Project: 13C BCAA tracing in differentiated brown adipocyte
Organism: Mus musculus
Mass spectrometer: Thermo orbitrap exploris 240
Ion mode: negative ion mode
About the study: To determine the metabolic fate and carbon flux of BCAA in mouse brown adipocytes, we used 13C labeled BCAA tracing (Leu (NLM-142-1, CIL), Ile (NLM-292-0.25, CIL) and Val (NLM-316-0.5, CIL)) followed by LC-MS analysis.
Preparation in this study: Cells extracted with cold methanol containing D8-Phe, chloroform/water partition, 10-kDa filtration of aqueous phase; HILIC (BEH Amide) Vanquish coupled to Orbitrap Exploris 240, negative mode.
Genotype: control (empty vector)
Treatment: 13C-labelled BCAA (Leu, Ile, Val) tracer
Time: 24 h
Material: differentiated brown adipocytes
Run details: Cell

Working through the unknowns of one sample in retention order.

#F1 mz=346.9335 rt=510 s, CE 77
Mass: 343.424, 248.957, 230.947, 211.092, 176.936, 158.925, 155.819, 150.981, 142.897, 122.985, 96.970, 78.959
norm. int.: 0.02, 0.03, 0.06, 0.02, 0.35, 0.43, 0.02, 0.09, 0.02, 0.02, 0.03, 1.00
Reads as inorganic or metal-containing ion.

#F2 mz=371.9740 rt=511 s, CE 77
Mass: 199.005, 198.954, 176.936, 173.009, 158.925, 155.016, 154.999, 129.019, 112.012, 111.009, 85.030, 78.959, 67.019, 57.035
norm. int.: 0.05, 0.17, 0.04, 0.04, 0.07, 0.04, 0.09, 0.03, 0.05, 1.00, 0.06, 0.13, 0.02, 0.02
Fragments with one fitting formula: 111.009 C5H3O3-, 85.030 C4H5O2-.

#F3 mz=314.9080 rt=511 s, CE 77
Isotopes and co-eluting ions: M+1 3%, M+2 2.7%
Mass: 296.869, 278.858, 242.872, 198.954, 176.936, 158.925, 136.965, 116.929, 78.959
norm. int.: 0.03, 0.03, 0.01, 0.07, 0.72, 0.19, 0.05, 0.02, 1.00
Reads as inorganic or metal-containing ion.

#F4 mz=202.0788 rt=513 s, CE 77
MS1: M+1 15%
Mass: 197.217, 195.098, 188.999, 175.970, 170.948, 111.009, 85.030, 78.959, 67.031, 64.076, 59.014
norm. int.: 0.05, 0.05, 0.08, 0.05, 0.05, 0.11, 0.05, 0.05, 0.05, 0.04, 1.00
Unknown.

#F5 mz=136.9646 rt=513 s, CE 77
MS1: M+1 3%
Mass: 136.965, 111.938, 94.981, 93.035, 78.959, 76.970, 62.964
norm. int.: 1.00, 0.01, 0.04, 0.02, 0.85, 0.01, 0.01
Tentative composition C2H2O5P-.
Peaks: m/z 136.965 C2H2O5P- (precursor); m/z 78.959 O3P-
Candidates for C2H3O5P [M-H]-, with the chance of each: O=C1COP(=O)(O)O1 (in silico) (0.11); not listed (0.89)

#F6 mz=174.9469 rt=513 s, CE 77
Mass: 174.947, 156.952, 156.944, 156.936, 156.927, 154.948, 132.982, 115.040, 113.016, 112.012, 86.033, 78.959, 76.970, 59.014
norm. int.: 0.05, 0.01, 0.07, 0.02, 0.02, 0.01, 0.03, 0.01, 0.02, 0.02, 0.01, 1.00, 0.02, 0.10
Reads as inorganic or metal-containing ion.

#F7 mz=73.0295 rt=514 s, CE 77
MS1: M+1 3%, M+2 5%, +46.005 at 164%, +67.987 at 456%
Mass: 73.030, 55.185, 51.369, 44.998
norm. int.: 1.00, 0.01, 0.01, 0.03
Composition C3H5O2-; not identified further. This scan alone may not settle the call.
Peaks: m/z 73.030 C3H5O2- (precursor); m/z 44.998 CHO2-
Candidates, with the chance of each: propionate, CCC(=O)O as [M-H]- (0.09); Hydroxyacetone, CC(=O)CO as [M-H]- (0.04); Methyl acetate, COC(C)=O as [M-H]- (0.03); Glycerol, OCC(O)CO as [M-H-H2O]- (0.03); not listed (0.81)

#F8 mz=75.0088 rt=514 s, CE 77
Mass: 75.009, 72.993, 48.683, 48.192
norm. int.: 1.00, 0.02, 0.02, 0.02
Composition C2H3O3-; not identified further. This scan alone may not settle the call.

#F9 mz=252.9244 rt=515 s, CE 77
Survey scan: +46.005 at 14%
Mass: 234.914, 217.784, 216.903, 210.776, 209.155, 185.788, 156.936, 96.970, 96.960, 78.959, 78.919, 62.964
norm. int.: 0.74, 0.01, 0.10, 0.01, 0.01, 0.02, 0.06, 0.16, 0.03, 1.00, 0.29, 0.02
Reads as inorganic or metal-containing ion.

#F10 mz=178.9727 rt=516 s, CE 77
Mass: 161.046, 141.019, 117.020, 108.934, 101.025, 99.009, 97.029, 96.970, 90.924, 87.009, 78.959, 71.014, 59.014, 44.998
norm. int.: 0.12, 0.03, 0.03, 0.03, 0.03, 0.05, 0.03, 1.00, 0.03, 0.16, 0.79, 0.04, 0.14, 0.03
Likely salt cluster ion: C2H5O6PNa-. The spectrum may be mixed.

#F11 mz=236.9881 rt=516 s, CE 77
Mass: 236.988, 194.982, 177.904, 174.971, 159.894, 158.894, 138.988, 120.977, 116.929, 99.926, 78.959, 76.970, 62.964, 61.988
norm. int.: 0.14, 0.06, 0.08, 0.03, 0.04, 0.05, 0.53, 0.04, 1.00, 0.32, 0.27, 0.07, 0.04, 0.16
Reads as inorganic or metal-containing ion. The spectrum may be mixed.

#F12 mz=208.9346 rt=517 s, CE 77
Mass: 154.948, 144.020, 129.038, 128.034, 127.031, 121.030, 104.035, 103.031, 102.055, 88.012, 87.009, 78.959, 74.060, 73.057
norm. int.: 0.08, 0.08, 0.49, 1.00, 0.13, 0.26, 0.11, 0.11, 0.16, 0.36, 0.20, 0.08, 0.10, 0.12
Reads as inorganic or metal-containing ion. This scan alone may not settle the call.

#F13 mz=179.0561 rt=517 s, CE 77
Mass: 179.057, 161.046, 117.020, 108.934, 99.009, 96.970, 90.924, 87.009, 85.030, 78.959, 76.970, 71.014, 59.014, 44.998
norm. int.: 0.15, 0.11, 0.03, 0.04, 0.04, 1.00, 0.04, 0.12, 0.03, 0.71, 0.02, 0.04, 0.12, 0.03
Composition C6H11O6-; not identified further. Much of the strong signal is not assigned to this ion. The spectrum may be mixed.

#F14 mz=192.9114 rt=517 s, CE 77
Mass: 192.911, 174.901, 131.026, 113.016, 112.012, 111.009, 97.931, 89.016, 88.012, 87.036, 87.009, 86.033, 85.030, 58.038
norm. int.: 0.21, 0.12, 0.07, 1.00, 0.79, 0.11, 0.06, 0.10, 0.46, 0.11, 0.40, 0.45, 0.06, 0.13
Reads as inorganic or metal-containing ion. This scan alone may not settle the call. The spectrum may be mixed.

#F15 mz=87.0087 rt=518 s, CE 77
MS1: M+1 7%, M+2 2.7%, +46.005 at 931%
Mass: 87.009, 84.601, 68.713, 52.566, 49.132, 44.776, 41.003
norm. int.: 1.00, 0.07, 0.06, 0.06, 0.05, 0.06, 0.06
Composition C3H3O3-; not identified further. This scan alone may not settle the call.
